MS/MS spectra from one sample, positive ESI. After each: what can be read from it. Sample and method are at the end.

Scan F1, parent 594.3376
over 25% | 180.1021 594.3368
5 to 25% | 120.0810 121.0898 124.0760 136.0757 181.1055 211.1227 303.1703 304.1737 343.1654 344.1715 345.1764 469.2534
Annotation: Ion formula probably C33H45N4O6+. The selected precursor is its M+1 isotope peak. Elutes at 3.4 min.

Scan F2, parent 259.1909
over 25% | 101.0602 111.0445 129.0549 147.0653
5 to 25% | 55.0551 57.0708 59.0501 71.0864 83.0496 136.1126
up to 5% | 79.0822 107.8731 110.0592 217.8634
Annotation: [M+H]+ of C14H26O4; probably Mono(2-ethylhexyl) adipate, CCCCC(CC)COC(=O)CCCCC(=O)O or a near isomer. Class: Fatty Acyls. Elutes at 2.9 min.
Candidates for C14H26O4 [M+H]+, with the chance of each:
0.40 Mono(2-ethylhexyl) adipate, CCCCC(CC)COC(=O)CCCCC(=O)O
0.04 Diisobutyl adipate, CC(C)COC(=O)CCCCC(=O)OCC(C)C
0.56 none of these
Peaks:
m/z 55.0551 C4H7+
m/z 57.0708 C4H9+
m/z 59.0501 C3H7O+
m/z 71.0864 C5H11+
m/z 83.0496 C5H7O+
m/z 101.0602 C5H9O2+
m/z 111.0445 C6H7O2+
m/z 129.0549 C6H9O3+
m/z 147.0653 C6H11O4+

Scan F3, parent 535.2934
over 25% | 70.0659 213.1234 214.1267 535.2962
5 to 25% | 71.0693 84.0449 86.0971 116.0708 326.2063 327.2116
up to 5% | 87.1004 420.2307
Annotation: Likely formula C26H39N5O7 ([M+H]+, ion C26H40N5O7+). The selected precursor is its M+1 isotope peak. Elutes at 4.4 min.

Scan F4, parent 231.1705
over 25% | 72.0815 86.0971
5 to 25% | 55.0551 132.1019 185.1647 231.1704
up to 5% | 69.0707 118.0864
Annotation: Tentatively ValylIsoleucine, CCC(C)C(NC(=O)C(N)C(C)C)C(=O)O or a related isomer (C11H22N2O3, [M+H]+). Class: Carboxylic acids and derivatives. Elutes at 3.5 min.
Peaks:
m/z 55.0551 C4H7+
m/z 69.0707 C5H9+
m/z 72.0815 C4H10N+
m/z 86.0971 C5H12N+
m/z 132.1019 C6H14NO2+
m/z 185.1647 C10H21N2O+
m/z 231.1704 C11H23N2O3+ precursor

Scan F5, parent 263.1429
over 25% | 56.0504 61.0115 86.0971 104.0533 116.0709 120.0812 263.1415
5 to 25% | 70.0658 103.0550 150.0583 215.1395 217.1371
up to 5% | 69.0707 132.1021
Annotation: Likely formula C11H22N2O3S ([M+H]+, ion C11H23N2O3S+). Class: Carboxylic acids and derivatives. Elutes at 3.6 min.
Candidates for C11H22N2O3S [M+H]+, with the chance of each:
0.30 methionylisoleucine, CCC(C)C(NC(=O)C(N)CCSC)C(=O)O
0.70 none of these
Peaks:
m/z 56.0504 C3H6N+
m/z 61.0115 C2H5S+
m/z 70.0658 C4H8N+
m/z 86.0971 C5H12N+
m/z 103.0550 C8H7+
m/z 104.0533 C4H10NS+
m/z 116.0709 C5H10NO2+
m/z 120.0812 C8H10N+
m/z 150.0583 C5H12NO2S+
m/z 215.1395 C10H19N2O3+
m/z 217.1371 C10H21N2OS+
m/z 263.1415 C11H23N2O3S+ precursor

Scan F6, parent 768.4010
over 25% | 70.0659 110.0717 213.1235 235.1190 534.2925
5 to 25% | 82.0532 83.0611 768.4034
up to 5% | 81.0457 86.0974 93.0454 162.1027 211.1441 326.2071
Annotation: By mass alone: 83.0611 C4H7N2+, 70.0659 C4H8N+. Elutes at 4.6 min.

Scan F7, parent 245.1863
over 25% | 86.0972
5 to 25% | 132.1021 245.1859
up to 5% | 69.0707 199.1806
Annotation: Tentatively H-Leu-Ile-OH, CCC(C)C(NC(=O)C(N)CC(C)C)C(=O)O or a related isomer (C12H24N2O3, [M+H]+). Class: Carboxylic acids and derivatives. Elutes at 3.4 min.
Candidates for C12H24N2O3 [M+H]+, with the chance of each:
0.06 Isoleucylisoleucine, CCC(C)C(N)C(=O)NC(C(=O)O)C(C)CC
0.05 Leucylleucine, CC(C)CC(N)C(=O)NC(CC(C)C)C(=O)O
0.05 H-Leu-Ile-OH, CCC(C)C(NC(=O)C(N)CC(C)C)C(=O)O
0.04 H-Ile-Leu-OH, CCC(C)C(N)C(=O)NC(CC(C)C)C(=O)O
0.80 none of these
Peaks:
m/z 86.0972 C5H12N+
m/z 132.1021 C6H14NO2+
m/z 245.1859 C12H25N2O3+ precursor

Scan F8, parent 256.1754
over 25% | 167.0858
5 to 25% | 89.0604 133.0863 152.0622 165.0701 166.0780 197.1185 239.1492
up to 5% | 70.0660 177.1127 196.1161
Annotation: The ion is C10H26NO6+. A better scan would help confirm this. Some main peaks are unassigned, so the spectrum may be mixed. The spectrum may be mixed. Elutes at 3.7 min.

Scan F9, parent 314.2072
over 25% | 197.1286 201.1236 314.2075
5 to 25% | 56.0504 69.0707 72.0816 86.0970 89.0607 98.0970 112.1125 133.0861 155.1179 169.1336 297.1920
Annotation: Likely formula C15H27N3O4 ([M+H]+, ion C15H28N3O4+). Class: Carboxylic acids and derivatives. Elutes at 3.4 min.
Peaks:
m/z 56.0504 C3H6N+
m/z 69.0707 C5H9+
m/z 72.0816 C4H10N+
m/z 86.0970 C5H12N+
m/z 98.0970 C6H12N+
m/z 112.1125 C7H14N+
m/z 155.1179 C8H15N2O+
m/z 169.1336 C9H17N2O+
m/z 197.1286 C10H17N2O2+
m/z 201.1236 C9H17N2O3+
m/z 314.2075 C15H28N3O4+ precursor

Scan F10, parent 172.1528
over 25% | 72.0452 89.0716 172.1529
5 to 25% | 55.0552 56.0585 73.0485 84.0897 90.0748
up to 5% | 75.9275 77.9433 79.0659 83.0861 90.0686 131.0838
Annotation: Likely formula C9H18N2O ([M+H]+, ion C9H19N2O+). The selected precursor is its M+1 isotope peak. Elutes at 3.2 min.

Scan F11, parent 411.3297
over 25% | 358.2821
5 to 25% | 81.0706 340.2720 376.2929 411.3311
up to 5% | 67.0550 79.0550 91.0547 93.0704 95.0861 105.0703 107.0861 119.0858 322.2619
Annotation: The ion is C24H44NO4+. The selected precursor is its M+1 isotope peak. Elutes at 3.3 min.

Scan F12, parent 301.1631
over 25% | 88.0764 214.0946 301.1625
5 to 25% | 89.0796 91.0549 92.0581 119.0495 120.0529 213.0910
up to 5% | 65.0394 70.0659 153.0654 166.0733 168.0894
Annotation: Likely formula C18H21NO3 ([M+H]+, ion C18H22NO3+). The selected precursor is its M+1 isotope peak. Elutes at 3.1 min.

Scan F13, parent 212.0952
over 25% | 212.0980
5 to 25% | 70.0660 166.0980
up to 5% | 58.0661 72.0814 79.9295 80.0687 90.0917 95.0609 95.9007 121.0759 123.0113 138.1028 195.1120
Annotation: By mass alone: 138.1028 C7H12N3+, 121.0759 C7H9N2+, 95.0609 C5H7N2+, 90.0917 C4H12NO+, 72.0814 C4H10N+, 70.0660 C4H8N+. Elutes at 4.6 min.

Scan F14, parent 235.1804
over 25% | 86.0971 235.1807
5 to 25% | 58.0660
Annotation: Likely formula C14H22N2O ([M+H]+, ion C14H23N2O+). Elutes at 1.5 min.
Peaks:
m/z 58.0660 C3H8N+
m/z 86.0971 C5H12N+
m/z 235.1807 C14H23N2O+ precursor

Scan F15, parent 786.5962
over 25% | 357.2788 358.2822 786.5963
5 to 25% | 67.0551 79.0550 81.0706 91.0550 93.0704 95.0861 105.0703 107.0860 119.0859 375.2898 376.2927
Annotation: The ion is C48H81O8+. The selected precursor is its M+1 isotope peak. Elutes at 3.3 min.

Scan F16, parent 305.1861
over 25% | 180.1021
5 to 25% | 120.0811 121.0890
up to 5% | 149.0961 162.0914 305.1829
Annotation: The ion is C17H25N2O3+. A better scan would help confirm this. Elutes at 3.4 min.
Peaks:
m/z 120.0811 C8H10N+
m/z 121.0890 C8H11N+•
m/z 180.1021 C10H14NO2+

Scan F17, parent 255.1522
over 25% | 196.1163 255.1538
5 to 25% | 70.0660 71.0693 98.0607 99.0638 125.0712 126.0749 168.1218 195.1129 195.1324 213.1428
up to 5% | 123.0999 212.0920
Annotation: Precursor loses C2H2O to 213.1428. Candidate ion formulas, none certain: C13H23N2OS+ (score 0.68, explains 50%). Top candidate: [M+H]+ of C13H22N2OS. Under C13H23N2OS+: peaks explained: 213.1428 C11H21N2S+, 196.1163 C11H18NS+, 125.0712 C6H9N2O+, 98.0607 C5H8NO+, 70.0660 C4H8N+. Elutes at 4.0 min.

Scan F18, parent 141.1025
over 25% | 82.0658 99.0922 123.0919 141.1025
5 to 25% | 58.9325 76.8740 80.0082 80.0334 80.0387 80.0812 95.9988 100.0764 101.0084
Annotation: Ion formula probably C7H13N2O+. Elutes at 4.0 min.
Candidates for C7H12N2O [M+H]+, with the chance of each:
0.04 3,9-diazabicyclo[4.2.1]nonan-4-one, O=C1CC2CCC(CN1)N2
0.03 N-[(Z)-2-methylbut-2-enimidoyl]acetamide, CC=C(C)C(=N)NC(C)=O
0.03 CC1=NCCN=C1C(C)O (in silico)
0.90 none of these
Peaks:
m/z 82.0658 C5H8N+
m/z 99.0922 C5H11N2+
m/z 100.0764 C5H10NO+
m/z 123.0919 C7H11N2+
m/z 141.1025 C7H13N2O+ precursor

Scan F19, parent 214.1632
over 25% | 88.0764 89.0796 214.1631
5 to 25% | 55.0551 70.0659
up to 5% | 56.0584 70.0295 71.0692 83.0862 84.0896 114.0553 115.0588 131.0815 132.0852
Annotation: Likely formula C11H20N2O2 ([M+H]+, ion C11H21N2O2+). Class: Oxazinanes. The selected precursor is its M+1 isotope peak. Elutes at 3.3 min.

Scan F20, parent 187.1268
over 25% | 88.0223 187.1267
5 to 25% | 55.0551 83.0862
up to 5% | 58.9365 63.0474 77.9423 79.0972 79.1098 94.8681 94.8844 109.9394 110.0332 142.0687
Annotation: [M+H]+ of C9H18N2S, probably 3-cyclohexyl-1,1-dimethylthiourea, CN(C)C(=S)NC1CCCCC1. Elutes at 3.1 min.
Candidates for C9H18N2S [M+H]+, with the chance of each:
0.75 3-cyclohexyl-1,1-dimethylthiourea, CN(C)C(=S)NC1CCCCC1
0.25 none of these
Peaks:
m/z 55.0551 C4H7+
m/z 83.0862 C6H11+ (*C1CCCCC1)
m/z 88.0223 C3H6NS+
m/z 187.1267 C9H19N2S+ precursor

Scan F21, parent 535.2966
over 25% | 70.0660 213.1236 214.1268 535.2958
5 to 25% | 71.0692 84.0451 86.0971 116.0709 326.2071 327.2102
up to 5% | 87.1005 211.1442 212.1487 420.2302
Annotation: Likely formula C26H39N5O7 ([M+H]+, ion C26H40N5O7+). The selected precursor is its M+1 isotope peak. Elutes at 3.6 min.

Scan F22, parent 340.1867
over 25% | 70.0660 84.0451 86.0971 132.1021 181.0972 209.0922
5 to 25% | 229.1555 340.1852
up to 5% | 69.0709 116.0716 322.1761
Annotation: Tentatively CCC(C)C(NC(=O)C1CCC(=O)N1)C(=O)N1CCCC1C(=O)O or a related isomer (C16H25N3O5, [M+H]+). Elutes at 3.7 min.
Candidates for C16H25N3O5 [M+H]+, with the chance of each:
0.06 CCC(C)C(NC(=O)C1CCC(=O)N1)C(=O)N1CCCC1C(=O)O
0.03 CC(C)CC(NC(=O)C1CCCN1C(=O)C1CCC(=O)N1)C(=O)O (in silico)
0.03 CCC(C)C(NC(=O)C1CCCN1C(=O)C1CCC(=O)N1)C(=O)O (in silico)
0.88 none of these
Peaks:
m/z 70.0660 C4H8N+
m/z 84.0451 C4H6NO+
m/z 86.0971 C5H12N+
m/z 132.1021 C6H14NO2+
m/z 181.0972 C9H13N2O2+
m/z 209.0922 C10H13N2O3+
m/z 229.1555 C11H21N2O3+
m/z 322.1761 C16H24N3O4+
m/z 340.1852 C16H26N3O5+ precursor

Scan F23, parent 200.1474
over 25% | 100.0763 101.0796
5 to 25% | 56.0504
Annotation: The ion is C10H19N2O2+. The selected precursor is its M+1 isotope peak. Elutes at 4.0 min.

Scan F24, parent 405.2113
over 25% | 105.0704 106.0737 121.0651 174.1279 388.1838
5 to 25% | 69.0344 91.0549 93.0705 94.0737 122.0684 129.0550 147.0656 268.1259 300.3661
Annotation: The ion is C22H30NO6+. The selected precursor is its M+1 isotope peak. Elutes at 2.9 min.

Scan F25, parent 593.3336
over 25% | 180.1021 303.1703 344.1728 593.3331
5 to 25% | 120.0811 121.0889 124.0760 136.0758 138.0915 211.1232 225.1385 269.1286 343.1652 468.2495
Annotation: [M+H]+ of C33H44N4O6; best candidate, uncertain: Urobilinogen, CCC1=C(C)C(Cc2[nH]c(Cc3[nH]c(CC4NC(=O)C(C)=C4CC)c(C)c3CCC(=O)O)c(CCC(=O)O)c2C)NC1=O. Class: Tetrapyrroles and derivatives. Elutes at 3.5 min.
Candidates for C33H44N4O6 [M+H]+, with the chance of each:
0.68 Urobilinogen, CCC1=C(C)C(Cc2[nH]c(Cc3[nH]c(CC4NC(=O)C(C)=C4CC)c(C)c3CCC(=O)O)c(CCC(=O)O)c2C)NC1=O
0.06 CCC1=C(C)C(Cc2[nH]c(Cc3[nH]c(CC4NC(=O)C(CC)=C4C)c(C)c3CCC(=O)O)c(CCC(=O)O)c2C)NC1=O
0.26 none of these
Peaks:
m/z 120.0811 C8H10N+
m/z 121.0889 C8H11N+•
m/z 124.0760 C7H10NO+
m/z 136.0758 C8H10NO+
m/z 138.0915 C8H12NO+
m/z 180.1021 C10H14NO2+
m/z 211.1232 C14H15N2+
m/z 225.1385 C15H17N2+
m/z 269.1286 C16H17N2O2+
m/z 303.1703 C17H23N2O3+
m/z 343.1652 C19H23N2O4+
m/z 344.1728 C19H24N2O4+•
m/z 468.2495 C26H34N3O5+
m/z 593.3331 C33H45N4O6+ precursor

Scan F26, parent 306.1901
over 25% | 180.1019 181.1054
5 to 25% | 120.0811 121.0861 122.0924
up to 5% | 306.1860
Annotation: Ion formula probably C17H25N2O3+. The selected precursor is its M+1 isotope peak. Elutes at 3.5 min.

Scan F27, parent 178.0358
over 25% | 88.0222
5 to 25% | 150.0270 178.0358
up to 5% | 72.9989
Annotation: Ion formula probably C6H12NOS2+. Elutes at 3.2 min.
Candidates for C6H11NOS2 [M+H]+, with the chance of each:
0.08 2-oxopropyl N,N-dimethylcarbamodithioate, CC(=O)CSC(=S)N(C)C
0.03 methyl N-methyl-N-prop-2-enoxycarbamodithioate, C=CCON(C)C(=S)SC
0.89 none of these
Peaks:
m/z 88.0222 C3H6NS+
m/z 178.0358 C6H12NOS2+ precursor

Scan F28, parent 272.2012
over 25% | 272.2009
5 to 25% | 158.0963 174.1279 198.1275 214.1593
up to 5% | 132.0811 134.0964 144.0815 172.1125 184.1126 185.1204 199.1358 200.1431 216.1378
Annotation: Ion formula probably C18H26NO+. This spectrum alone may not be enough to confirm it. Elutes at 2.9 min.
Peaks:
m/z 132.0811 C9H10N+
m/z 134.0964 C9H12N+
m/z 144.0815 C10H10N+
m/z 158.0963 C11H12N+
m/z 172.1125 C12H14N+
m/z 174.1279 C12H16N+
m/z 184.1126 C13H14N+
m/z 185.1204 C13H15N+•
m/z 198.1275 C14H16N+
m/z 199.1358 C14H17N+•
m/z 200.1431 C14H18N+
m/z 214.1593 C15H20N+
m/z 216.1378 C14H18NO+
m/z 272.2009 C18H26NO+ precursor

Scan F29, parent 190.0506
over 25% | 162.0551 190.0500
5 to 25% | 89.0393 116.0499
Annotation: [M+H]+ of C10H7NO3, probably Kynurenic acid, O=C(O)c1cc(=O)c2ccccc2[nH]1. Elutes at 4.4 min.
Candidates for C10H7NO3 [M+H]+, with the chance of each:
0.81 Kynurenic acid, O=C(O)c1cc(=O)c2ccccc2[nH]1
0.03 8-hydroxy-2-quinolinecarboxylic acid, O=C(O)c1ccc2cccc(O)c2n1
0.16 none of these
Peaks:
m/z 89.0393 C7H5+
m/z 116.0499 C8H6N+
m/z 162.0551 C9H8NO2+
m/z 190.0500 C10H8NO3+ precursor

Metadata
Organism or sample type: Homo sapiens
Acquired on: Thermo Q Exactive HF hybrid Orbitrap
Preparation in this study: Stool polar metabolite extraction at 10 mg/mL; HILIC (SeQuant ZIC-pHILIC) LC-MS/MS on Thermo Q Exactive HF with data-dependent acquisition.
Material: feces
Clinical group: not peanut allergic (tolerant)
Time: infancy
Run details: allergic infant: Tolerant infant; chromatography: HILIC; SeQuant ZIC-pHILIC (150 x 2.1 mm,5um)
Data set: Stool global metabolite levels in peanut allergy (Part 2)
